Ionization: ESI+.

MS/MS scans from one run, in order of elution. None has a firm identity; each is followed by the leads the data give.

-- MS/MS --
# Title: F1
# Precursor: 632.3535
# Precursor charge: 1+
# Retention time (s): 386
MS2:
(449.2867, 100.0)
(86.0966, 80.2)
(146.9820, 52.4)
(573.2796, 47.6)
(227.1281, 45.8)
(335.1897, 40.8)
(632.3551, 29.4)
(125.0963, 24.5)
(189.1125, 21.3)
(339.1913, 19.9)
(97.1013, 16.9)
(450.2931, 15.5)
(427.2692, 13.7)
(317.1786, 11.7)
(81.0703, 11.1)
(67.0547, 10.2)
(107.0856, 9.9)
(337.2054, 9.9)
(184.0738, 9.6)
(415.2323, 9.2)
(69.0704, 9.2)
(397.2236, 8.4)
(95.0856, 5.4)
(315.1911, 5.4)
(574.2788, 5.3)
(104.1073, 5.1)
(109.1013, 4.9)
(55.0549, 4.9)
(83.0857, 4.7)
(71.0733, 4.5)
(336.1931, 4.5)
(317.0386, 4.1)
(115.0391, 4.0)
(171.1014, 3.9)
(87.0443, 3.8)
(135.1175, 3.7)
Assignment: Tentatively the lipid PC 21:1;O2 (C29H56NO10P, [M+Na]+). Confidence 0.83.
Fragment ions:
632.3551 = precursor
573.2796 = C26H47NaO10P+ (C3H9N lost)
449.2867 = C24H42NaO6+
397.2236 = C21H33O7+
317.1786 = C22H23NO+•
227.1281 = C12H19O4+
189.1125 = C9H17O4+
146.9820 = C2H5NaO4P+
125.0963 = C8H13O+
115.0391 = C5H7O3+
109.1013 = C8H13+
107.0856 = C8H11+
104.1073 = C5H14NO+
97.1013 = C7H13+
95.0856 = C7H11+
86.0966 = C5H12N+
83.0857 = C6H11+
81.0703 = C6H9+
69.0704 = C5H9+
67.0547 = C5H7+
55.0549 = C4H7+

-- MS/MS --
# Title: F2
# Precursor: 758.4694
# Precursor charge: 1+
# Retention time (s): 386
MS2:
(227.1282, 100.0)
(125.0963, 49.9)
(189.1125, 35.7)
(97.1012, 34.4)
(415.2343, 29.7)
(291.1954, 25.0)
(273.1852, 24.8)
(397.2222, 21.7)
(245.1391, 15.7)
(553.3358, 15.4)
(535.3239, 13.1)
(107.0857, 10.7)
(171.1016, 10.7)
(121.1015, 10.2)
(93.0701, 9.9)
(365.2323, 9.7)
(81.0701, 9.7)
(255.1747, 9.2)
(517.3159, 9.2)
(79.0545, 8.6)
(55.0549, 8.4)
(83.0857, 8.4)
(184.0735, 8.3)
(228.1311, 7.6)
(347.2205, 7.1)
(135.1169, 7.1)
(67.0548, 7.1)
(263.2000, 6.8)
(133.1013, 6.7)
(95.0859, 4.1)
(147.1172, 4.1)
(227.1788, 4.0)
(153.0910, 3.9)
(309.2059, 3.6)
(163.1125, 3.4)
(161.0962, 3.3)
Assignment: Candidate ion formulas, none certain: C39H68NO13+ (92% of fragment height). Assuming C39H68NO13+: fragments: 553.3358 C30H49O9+, 415.2343 C21H35O8+, 397.2222 C21H33O7+, 365.2323 C21H33O5+, 347.2205 C21H31O4+, 291.1954 C18H27O3+, 273.1852 C18H25O2+, 263.2000 C17H27O2+, 255.1747 C18H23O+, 245.1391 C12H21O5+, 227.1788 C17H23+, 227.1282 C12H19O4+, 189.1125 C9H17O4+, 171.1016 C9H15O3+, 147.1172 C11H15+, 135.1169 C10H15+, 133.1013 C10H13+, 125.0963 C8H13O+, 121.1015 C9H13+, 107.0857 C8H11+, 97.1012 C7H13+, 95.0859 C7H11+, 93.0701 C7H9+, 83.0857 C6H11+, 81.0701 C6H9+, 79.0545 C6H7+, 67.0548 C5H7+, 55.0549 C4H7+. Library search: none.

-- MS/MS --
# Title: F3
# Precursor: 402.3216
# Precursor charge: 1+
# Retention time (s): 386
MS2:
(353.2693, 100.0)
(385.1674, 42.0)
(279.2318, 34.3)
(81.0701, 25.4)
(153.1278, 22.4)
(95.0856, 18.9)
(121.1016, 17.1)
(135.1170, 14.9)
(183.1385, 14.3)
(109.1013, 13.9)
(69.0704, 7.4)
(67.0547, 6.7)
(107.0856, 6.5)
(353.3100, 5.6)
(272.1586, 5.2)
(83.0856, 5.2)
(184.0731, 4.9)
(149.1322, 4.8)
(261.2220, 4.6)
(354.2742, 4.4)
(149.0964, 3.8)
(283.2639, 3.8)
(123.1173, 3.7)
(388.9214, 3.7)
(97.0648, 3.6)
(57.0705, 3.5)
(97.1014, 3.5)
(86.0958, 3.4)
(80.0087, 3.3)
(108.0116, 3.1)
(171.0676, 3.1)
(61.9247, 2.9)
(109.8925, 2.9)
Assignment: Best ion formula, uncertain: C22H44NO5+. Confidence 0.74.
Fragment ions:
353.2693 = C21H37O4+ (CH7NO lost)
183.1385 = C11H19O2+
153.1278 = C10H17O+
149.1322 = C11H17+
135.1170 = C10H15+
121.1016 = C9H13+
109.1013 = C8H13+
107.0856 = C8H11+
95.0856 = C7H11+
83.0856 = C6H11+
81.0701 = C6H9+
69.0704 = C5H9+
67.0547 = C5H7+
